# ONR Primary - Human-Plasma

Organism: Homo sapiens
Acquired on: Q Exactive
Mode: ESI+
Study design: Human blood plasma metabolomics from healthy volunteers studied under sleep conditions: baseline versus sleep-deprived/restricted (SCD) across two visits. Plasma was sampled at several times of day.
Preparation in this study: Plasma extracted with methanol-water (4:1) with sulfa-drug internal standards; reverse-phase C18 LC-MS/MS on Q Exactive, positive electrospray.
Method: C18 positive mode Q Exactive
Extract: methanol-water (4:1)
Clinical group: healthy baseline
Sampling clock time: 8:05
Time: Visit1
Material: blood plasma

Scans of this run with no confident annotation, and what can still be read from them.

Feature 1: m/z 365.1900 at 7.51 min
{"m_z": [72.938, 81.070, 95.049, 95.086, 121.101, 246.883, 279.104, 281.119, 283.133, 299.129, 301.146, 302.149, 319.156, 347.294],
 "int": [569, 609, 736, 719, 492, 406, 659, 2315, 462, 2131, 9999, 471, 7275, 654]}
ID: Fragments with one fitting formula: 95.086 C7H11+, 95.049 C6H7O+, 81.070 C6H9+. No confident formula. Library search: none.

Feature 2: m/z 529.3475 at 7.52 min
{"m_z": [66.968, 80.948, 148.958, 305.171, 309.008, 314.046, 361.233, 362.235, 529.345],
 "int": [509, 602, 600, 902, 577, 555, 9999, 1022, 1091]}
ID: Formula candidates: C27H49N2O8+ (score 0.14, explains 46%). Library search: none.

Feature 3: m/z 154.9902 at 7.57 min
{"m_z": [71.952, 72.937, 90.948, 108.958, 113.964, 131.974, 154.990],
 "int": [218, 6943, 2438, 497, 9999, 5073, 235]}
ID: Likely inorganic or metal-containing ion. Estimated probability 0.80.

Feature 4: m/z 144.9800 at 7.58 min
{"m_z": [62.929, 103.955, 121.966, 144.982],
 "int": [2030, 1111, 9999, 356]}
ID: Likely inorganic or metal-containing ion. This scan alone may not settle the call. Estimated probability 0.78.

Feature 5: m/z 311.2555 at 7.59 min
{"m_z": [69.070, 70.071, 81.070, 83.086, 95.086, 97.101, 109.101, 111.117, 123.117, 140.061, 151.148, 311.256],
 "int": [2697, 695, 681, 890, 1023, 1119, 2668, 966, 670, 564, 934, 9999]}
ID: Fragments with one fitting formula: 111.117 C8H15+, 109.101 C8H13+, 97.101 C7H13+, 95.086 C7H11+, 83.086 C6H11+, 81.070 C6H9+, 69.070 C5H9+. Formula candidates: C17H36NaO3+ (score 0.13, explains 86%). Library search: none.

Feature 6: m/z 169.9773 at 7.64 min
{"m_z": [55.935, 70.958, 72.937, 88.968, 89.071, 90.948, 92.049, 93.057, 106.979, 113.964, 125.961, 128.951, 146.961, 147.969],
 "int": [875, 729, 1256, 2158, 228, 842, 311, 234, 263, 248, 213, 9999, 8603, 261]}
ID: Likely inorganic or metal-containing ion. Estimated probability 0.80.

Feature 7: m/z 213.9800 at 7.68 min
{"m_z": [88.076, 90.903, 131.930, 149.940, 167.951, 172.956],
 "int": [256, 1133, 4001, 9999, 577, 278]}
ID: Likely inorganic or metal-containing ion. Estimated probability 0.80.

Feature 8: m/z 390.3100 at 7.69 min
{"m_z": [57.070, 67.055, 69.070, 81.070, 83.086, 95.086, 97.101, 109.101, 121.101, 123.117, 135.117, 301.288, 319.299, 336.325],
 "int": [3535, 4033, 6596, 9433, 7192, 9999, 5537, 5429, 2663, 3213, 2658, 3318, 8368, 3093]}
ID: Fragments with one fitting formula: 135.117 C10H15+, 123.117 C9H15+, 121.101 C9H13+, 109.101 C8H13+, 97.101 C7H13+, 95.086 C7H11+, 83.086 C6H11+, 81.070 C6H9+, 69.070 C5H9+, 67.055 C5H7+. No confident formula. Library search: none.
